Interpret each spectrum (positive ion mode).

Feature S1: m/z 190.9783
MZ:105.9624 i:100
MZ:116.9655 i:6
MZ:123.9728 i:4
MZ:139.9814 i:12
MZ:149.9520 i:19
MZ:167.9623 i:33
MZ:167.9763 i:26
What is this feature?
Reads as inorganic or metal-containing ion. RT = 0.6 min

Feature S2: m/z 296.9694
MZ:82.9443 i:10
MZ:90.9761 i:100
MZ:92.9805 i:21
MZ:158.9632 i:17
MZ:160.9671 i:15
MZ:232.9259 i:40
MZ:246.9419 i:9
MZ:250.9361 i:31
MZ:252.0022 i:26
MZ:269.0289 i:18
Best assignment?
Reads as inorganic or metal-containing ion. RT = 0.6 min

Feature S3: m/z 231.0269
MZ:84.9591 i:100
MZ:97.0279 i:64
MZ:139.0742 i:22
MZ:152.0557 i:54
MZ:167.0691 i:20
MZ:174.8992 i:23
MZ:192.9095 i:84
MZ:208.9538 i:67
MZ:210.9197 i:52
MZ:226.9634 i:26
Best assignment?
By mass alone: 97.0279 C5H5O2+. No confident formula. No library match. RT = 0.7 min

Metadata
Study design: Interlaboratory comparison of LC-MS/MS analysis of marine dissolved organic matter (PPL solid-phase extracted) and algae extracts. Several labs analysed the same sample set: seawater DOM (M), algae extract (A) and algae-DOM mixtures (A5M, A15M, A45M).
Sample: run type: pooled QC; method: laboratory 30
Study: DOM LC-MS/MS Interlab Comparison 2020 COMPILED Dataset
